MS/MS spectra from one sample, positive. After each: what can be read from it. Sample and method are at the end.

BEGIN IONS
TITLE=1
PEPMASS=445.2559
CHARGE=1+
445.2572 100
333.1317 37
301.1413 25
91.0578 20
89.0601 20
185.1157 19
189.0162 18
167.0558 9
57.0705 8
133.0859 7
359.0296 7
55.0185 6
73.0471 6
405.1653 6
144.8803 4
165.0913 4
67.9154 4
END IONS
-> Best ion formula, uncertain: C24H38NaO6+. (p = 0.72). Observed at 13.9 min.

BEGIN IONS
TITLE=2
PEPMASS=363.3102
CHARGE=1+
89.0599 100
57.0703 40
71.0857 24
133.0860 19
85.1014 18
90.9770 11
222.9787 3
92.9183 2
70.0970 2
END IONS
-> Likely 3,6,9,12-Tetraoxatetracosan-1-ol, CCCCCCCCCCCCOCCOCCOCCOCCO or a close isomer (C20H42O5, [M+H]+). (p = 0.90). Observed at 14.7 min.
Ranked candidates for C20H42O5 [M+H]+: 3,6,9,12-Tetraoxatetracosan-1-ol, CCCCCCCCCCCCOCCOCCOCCOCCO: 0.90; none of these: 0.10

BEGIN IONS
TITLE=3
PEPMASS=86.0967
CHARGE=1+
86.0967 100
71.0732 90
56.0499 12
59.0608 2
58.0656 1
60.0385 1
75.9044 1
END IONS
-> Best ion formula, uncertain: C5H12N+. (p = 0.84). Observed at 14.1 min.
Ranked candidates: n,n,n-trimethylethenaminium, C=C[N+](C)(C)C as [M]+: 0.17; diethyl(methanidylidene)azanium, [CH-]=[N+](CC)CC as [M+H]+: 0.07; N-ethenyl-N-methylethanamine, C=CN(C)CC as [M+H]+: 0.03; none of these: 0.73

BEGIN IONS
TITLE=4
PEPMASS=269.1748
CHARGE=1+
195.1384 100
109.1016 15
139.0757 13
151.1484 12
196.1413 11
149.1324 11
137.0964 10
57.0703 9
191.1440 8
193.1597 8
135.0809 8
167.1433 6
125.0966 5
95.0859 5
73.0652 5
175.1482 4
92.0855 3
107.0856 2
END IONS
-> C15H25O4+; most likely C15H24O4 as [M+H]+. No structure assigned. (p = 0.90). Observed at 13.1 min.

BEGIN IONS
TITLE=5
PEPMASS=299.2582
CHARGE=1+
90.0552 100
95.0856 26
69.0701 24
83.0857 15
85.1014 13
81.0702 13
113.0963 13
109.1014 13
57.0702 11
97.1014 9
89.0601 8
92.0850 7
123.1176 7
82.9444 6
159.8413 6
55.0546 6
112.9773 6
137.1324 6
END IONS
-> C18H35O3+; most likely C18H34O3 as [M+H]+. No structure assigned. (p = 0.81). Observed at 14.8 min.
Ranked candidates: FA 18:1+1O, CCCCCCCCC1OC1CCCCCCCC(=O)O as [M+H]+: 0.14; 12-Oxooctadecanoic acid, CCCCCCC(=O)CCCCCCCCCCC(=O)O as [M+H]+: 0.05; 9,10-Dihydroxystearic acid, CCCCCCCCC(O)C(O)CCCCCCCC(=O)O as [M+H-H2O]+: 0.04; none of these: 0.77

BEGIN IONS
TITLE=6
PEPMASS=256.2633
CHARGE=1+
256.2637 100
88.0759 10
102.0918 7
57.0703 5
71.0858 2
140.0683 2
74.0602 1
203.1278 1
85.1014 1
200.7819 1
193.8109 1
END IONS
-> Likely Palmitamide, CCCCCCCCCCCCCCCC(N)=O or a close isomer (C16H33NO, [M+H]+). (p = 0.84). Observed at 16.0 min.
Ranked candidates for C16H33NO [M+H]+: Palmitamide, CCCCCCCCCCCCCCCC(N)=O: 0.84; none of these: 0.16

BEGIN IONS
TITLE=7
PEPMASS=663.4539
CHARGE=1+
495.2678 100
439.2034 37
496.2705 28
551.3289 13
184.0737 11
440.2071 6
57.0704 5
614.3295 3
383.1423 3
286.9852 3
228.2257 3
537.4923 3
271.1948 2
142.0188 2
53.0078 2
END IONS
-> [M+H]+ of C42H63O4P, probably Tris(2,4-di-tert-butylphenyl)phosphate, CC(C)(C)c1ccc(OP(=O)(Oc2ccc(C(C)(C)C)cc2C(C)(C)C)Oc2ccc(C(C)(C)C)cc2C(C)(C)C)c(C(C)(C)C)c1. (p = 0.80). Observed at 15.2 min.
Ranked candidates for C42H63O4P [M+H]+: Tris(2,4-di-tert-butylphenyl)phosphate, CC(C)(C)c1ccc(OP(=O)(Oc2ccc(C(C)(C)C)cc2C(C)(C)C)Oc2ccc(C(C)(C)C)cc2C(C)(C)C)c(C(C)(C)C)c1: 0.80; none of these: 0.20

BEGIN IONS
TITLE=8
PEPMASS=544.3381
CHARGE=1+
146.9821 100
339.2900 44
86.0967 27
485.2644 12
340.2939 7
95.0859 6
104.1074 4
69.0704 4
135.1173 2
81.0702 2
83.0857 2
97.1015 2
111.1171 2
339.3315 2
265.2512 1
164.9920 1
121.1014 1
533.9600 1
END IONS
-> Losses from the precursor: C3H9N to 485.2644. Likely the lipid LPC 18:1 (C26H52NO7P, [M+Na]+). (p = 0.89). Observed at 13.7 min.

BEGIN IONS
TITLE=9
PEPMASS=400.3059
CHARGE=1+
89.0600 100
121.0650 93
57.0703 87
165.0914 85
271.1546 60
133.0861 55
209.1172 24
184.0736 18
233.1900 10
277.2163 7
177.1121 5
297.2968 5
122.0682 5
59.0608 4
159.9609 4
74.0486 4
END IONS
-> [M+NH4]+ of C22H38O5, probably Triton X-45(n=4), CC(C)(C)CC(C)(C)c1ccc(OCCOCCOCCOCCO)cc1. (p = 0.72). Observed at 13.8 min.
Ranked candidates for C22H38O5 [M+NH4]+: Triton X-45(n=4), CC(C)(C)CC(C)(C)c1ccc(OCCOCCOCCOCCO)cc1: 0.72; none of these: 0.28

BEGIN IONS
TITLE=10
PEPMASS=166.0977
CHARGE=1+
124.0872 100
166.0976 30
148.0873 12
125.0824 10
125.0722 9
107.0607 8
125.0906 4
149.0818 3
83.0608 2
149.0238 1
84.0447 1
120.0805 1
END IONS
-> Losses from the precursor: H2O to 148.0873, C2H2O to 124.0872. C8H12N3O+; most likely C8H11N3O as [M+H]+. No structure assigned. (p = 0.89). Observed at 16.3 min.
Ranked candidates for C8H11N3O [M+H]+: N-(2,5-dimethylpyrimidin-4-yl)acetamide, CC(=O)Nc1nc(C)ncc1C (in silico): 0.09; CC(=O)Nc1cnc(C)nc1C (in silico): 0.04; CC(=O)Nc1nc(C)cnc1C (in silico): 0.04; none of these: 0.83

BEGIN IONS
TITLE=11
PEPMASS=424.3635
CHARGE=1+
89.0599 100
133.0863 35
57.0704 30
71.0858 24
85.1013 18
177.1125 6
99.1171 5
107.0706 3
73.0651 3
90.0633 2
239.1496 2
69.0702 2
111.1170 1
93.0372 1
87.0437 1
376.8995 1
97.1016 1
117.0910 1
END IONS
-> [M+NH4]+ of C22H46O6; a weak lead is Laureth-5, CCCCCCCCCCCCOCCOCCOCCOCCOCCO or something close to it. Likely class: Organooxygen compounds. (p = 0.69). Observed at 14.7 min.
Ranked candidates for C22H46O6 [M+NH4]+: Laureth-5, CCCCCCCCCCCCOCCOCCOCCOCCOCCO: 0.69; CCCCCC(C)CCCCCOCCOCCOCCOCCOCCO: 0.07; CCCCCCCCC(C)CCOCCOCCOCCOCCOCCO: 0.06; CCCCCCC(C)CCCCOCCOCCOCCOCCOCCO: 0.03; none of these: 0.15

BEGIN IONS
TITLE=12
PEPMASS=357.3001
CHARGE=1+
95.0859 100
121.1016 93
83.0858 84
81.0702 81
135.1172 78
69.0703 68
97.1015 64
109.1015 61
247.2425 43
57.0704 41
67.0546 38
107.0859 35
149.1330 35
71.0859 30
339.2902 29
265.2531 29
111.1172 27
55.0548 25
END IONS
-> Losses from the precursor: H2O to 339.2902. Tentatively the lipid MG 18:1 (C21H40O4, [M+H]+). (p = 0.51). Observed at 16.0 min.

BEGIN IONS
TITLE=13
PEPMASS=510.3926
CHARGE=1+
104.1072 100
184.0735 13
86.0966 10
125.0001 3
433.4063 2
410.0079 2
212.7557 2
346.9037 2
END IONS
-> Likely the lipid LPC O-18:0 (C26H56NO6P, [M+H]+). (p = 0.75). Observed at 15.2 min.

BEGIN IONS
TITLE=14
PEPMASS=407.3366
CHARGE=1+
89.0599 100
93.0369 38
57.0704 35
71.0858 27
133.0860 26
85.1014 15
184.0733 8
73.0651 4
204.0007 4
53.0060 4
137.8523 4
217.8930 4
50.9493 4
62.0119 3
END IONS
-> Likely Laureth-5, CCCCCCCCCCCCOCCOCCOCCOCCOCCO or a close isomer (C22H46O6, [M+H]+). Likely class: Organooxygen compounds. (p = 0.86). Observed at 14.7 min.
Ranked candidates for C22H46O6 [M+H]+: Laureth-5, CCCCCCCCCCCCOCCOCCOCCOCCOCCO: 0.86; none of these: 0.14

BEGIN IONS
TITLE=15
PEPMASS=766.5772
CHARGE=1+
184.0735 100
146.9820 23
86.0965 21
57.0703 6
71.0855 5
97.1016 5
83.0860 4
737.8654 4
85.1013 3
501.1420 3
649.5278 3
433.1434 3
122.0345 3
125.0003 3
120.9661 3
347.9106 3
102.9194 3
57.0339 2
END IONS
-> Unknown. Observed at 15.8 min.

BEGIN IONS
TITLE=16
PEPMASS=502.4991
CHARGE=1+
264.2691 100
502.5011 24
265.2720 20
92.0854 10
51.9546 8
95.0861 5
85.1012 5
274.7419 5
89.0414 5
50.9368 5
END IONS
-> Ranked ion formulas (unconfirmed): C34H64NO+ (46% of fragment height). Observed at 15.6 min.

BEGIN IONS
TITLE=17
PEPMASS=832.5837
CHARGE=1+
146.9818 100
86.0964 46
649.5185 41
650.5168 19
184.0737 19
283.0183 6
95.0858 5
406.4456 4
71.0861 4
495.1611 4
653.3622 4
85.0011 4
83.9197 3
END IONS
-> C46H84NNaO8P+; most likely C46H84NO8P as [M+Na]+. No structure assigned. A better scan would help confirm this. (p = 0.77). Observed at 15.9 min.

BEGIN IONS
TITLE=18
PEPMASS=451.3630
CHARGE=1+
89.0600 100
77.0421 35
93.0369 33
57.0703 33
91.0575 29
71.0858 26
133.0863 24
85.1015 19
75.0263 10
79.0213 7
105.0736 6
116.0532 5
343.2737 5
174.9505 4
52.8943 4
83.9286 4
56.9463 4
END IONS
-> [M+H]+ of C24H50O7; a weak lead is Hexaethylene glycol monododecyl ether, CCCCCCCCCCCCOCCOCCOCCOCCOCCOCCO or something close to it. (p = 0.51). Observed at 14.6 min.
Ranked candidates for C24H50O7 [M+H]+: Hexaethylene glycol monododecyl ether, CCCCCCCCCCCCOCCOCCOCCOCCOCCOCCO: 0.39; CCCCCCCCCCCCCOCC(O)COCCOCCOCCOCCO: 0.05; CCCCCCCCOCCOCCOCCOCCOCCOCCCCCCO: 0.04; none of these: 0.52

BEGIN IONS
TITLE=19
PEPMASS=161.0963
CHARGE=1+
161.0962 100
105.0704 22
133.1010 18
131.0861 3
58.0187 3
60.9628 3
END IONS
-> Losses from the precursor: CO to 133.1010, CH2O to 131.0861. C11H13O+; most likely C11H12O as [M+H]+. No structure assigned. (p = 0.75). Observed at 14.2 min.
Ranked candidates for C11H12O [M+H]+: C=C1C2C3C=CC1(C)C(=O)C32C: 0.06; 2-methyl-3-(4-methylphenyl)prop-1-en-1-one, CC(=C=O)Cc1ccc(C)cc1: 0.06; 2-[3-[(E)-prop-1-enyl]phenyl]oxirane, CC=Cc1cccc(C2CO2)c1: 0.06; 2-(2-methylphenyl)but-2-enal, CC=C(C=O)c1ccccc1C: 0.03; none of these: 0.79

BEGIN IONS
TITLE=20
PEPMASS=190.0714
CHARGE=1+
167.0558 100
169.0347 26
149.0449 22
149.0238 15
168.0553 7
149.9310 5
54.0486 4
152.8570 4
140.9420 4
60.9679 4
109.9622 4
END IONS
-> Likely siloxane background ion. (p = 0.95). Observed at 13.9 min.

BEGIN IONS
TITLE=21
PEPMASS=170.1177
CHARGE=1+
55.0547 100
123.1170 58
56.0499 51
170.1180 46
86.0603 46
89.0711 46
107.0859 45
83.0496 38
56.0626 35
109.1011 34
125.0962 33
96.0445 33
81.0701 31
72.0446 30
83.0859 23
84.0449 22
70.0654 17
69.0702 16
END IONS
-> Losses from the precursor: CH3NO to 125.0962. C9H16NO2+; most likely C9H15NO2 as [M+H]+. No structure assigned. (p = 0.80). Observed at 13.1 min.
Ranked candidates for C9H15NO2 [M+H]+: CC(C)=CCCC(C)=C[N+](=O)[O-] (in silico): 0.11; none of these: 0.89

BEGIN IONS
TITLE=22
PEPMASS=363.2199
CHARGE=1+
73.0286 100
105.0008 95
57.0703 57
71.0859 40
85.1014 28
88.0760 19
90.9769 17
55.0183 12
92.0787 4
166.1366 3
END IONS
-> Best ion formula, uncertain: C18H35O5S+. (p = 0.80). Observed at 14.2 min.
Ranked candidates for C18H34O5S [M+H]+: CCCCCCCCCCCCOC(=O)CCS(=O)CCC(=O)O (in silico): 0.17; none of these: 0.83

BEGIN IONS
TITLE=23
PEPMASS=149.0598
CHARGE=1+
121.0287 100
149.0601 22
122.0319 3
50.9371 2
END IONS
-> Losses from the precursor: C2H4 to 121.0287. C9H9O2+; most likely C9H8O2 as [M+H]+. No structure assigned. (p = 0.88). Observed at 13.4 min.

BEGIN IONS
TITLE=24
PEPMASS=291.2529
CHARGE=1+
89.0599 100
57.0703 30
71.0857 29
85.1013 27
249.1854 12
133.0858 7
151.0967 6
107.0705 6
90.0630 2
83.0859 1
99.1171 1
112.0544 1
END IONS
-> [M+H]+ of C16H34O4; a weak lead is 2-[2-(2-decoxyethoxy)ethoxy]ethanol, CCCCCCCCCCOCCOCCOCCO or something close to it. (p = 0.54). Observed at 13.6 min.
Ranked candidates for C16H34O4 [M+H]+: 2-[2-(2-decoxyethoxy)ethoxy]ethanol, CCCCCCCCCCOCCOCCOCCO: 0.54; 2-[2-(2-decan-2-yloxyethoxy)ethoxy]ethanol, CCCCCCCCC(C)OCCOCCOCCO: 0.04; none of these: 0.42

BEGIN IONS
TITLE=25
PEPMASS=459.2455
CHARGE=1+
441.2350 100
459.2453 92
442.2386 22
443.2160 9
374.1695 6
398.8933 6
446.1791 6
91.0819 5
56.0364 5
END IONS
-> Losses from the precursor: H2O to 441.2350. Ranked ion formulas (unconfirmed): C20H35N4O8+ (60% of fragment height). Observed at 15.6 min.

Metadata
Sample metadata: run type: pooled QC; method: positive mode, data-dependent MS2, Q Exactive
Dataset: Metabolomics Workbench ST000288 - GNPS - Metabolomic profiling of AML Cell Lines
